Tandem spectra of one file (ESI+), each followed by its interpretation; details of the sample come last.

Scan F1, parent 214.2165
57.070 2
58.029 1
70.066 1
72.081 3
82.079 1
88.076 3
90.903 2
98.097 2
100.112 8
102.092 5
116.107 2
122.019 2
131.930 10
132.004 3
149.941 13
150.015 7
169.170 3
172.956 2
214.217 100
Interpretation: Ion formula probably C13H28NO+. RT 528 s.

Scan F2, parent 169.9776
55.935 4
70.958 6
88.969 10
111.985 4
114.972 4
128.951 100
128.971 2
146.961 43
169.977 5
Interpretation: Reads as inorganic or metal-containing ion. RT 528 s.

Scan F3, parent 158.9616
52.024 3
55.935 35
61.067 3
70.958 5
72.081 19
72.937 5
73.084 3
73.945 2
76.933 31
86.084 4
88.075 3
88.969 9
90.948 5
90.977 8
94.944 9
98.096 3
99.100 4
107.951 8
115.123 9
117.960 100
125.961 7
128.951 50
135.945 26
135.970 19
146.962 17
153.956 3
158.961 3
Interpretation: Reads as inorganic or metal-containing ion. RT 534 s.

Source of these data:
Source: Mus musculus
Instrument: Q Exactive
Study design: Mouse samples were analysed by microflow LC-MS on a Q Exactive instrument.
Preparation in this study: Microflow LC on a Q Exactive.
Sample: method: microflow LC, Q Exactive
Data set: 07192021 samples QE data
